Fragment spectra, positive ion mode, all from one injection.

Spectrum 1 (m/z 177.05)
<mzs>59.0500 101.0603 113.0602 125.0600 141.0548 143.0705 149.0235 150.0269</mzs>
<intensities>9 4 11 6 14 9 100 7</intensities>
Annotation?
Formula: undetermined. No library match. Elutes at 298 s.

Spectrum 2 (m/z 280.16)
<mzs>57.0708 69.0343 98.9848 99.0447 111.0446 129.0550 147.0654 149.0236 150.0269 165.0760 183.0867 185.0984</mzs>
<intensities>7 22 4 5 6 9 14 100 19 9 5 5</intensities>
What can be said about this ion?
Low-mass fragments fit 69.0343 C4H5O+, 57.0708 C4H9+. Formula: undetermined. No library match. Elutes at 298 s.

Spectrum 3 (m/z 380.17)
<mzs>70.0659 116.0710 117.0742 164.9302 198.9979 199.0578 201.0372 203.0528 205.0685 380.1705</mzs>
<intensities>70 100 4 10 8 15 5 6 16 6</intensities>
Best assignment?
Low-mass fragments fit 116.0710 C5H10NO2+, 70.0659 C4H8N+. Formula: undetermined. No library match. Elutes at 298 s.

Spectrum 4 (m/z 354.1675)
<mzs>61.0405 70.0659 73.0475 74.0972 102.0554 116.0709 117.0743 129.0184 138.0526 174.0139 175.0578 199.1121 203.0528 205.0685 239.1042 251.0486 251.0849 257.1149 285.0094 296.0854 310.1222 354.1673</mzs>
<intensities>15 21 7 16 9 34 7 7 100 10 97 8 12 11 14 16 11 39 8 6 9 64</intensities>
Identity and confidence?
Low-mass fragments fit 116.0709 C5H10NO2+, 102.0554 C4H8NO2+, 74.0972 C4H12N+, 70.0659 C4H8N+. Formula: undetermined. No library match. Elutes at 298 s.

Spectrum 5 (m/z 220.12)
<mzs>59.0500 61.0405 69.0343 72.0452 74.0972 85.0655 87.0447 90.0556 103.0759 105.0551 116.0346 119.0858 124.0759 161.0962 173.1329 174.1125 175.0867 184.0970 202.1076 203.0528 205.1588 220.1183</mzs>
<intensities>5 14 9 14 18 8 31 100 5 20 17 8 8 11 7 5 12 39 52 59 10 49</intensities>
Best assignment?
Low-mass fragments fit 116.0346 C4H6NO3+, 105.0551 C4H9O3+, 90.0556 C3H8NO2+, 87.0447 C4H7O2+, 74.0972 C4H12N+. Formula: undetermined. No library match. Elutes at 300 s.

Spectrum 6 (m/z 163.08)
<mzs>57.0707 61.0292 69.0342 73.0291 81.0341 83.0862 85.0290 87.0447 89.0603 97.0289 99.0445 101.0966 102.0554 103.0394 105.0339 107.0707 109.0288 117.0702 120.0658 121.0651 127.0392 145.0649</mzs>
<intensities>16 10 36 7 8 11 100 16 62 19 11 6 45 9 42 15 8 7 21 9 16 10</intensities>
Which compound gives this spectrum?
Low-mass fragments fit 89.0603 C4H9O2+, 87.0447 C4H7O2+, 83.0862 C6H11+, 61.0292 C2H5O2+, 57.0707 C4H9+. Formula: undetermined. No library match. Elutes at 300 s.

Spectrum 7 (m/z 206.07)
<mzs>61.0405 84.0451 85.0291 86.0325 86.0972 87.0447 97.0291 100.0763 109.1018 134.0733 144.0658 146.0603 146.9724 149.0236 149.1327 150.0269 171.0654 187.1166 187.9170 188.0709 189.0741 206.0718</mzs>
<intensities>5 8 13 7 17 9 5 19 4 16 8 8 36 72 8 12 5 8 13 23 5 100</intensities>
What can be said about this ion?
Low-mass fragments fit 100.0763 C5H10NO+, 87.0447 C4H7O2+, 86.0972 C5H12N+, 85.0291 C4H5O2+, 84.0451 C4H6NO+. Formula: undetermined. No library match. Elutes at 301 s.

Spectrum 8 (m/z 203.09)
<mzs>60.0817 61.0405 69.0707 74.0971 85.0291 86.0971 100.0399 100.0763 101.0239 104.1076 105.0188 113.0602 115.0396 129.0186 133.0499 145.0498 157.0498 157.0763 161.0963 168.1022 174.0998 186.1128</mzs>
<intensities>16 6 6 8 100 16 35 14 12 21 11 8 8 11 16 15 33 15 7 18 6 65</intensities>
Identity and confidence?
Low-mass fragments fit 113.0602 C6H9O2+, 105.0188 C3H5O4+, 101.0239 C4H5O3+, 100.0763 C5H10NO+, 60.0817 C3H10N+. Formula: undetermined. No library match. Elutes at 301 s.

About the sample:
Source: Aspergillus aculeatus
Mass spectrometer: Q Exactive
Study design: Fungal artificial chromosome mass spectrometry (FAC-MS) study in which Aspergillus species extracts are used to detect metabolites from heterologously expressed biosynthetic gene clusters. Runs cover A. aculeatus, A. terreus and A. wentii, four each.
Study: FAC-MS A terreus
Keywords: FAC-MS
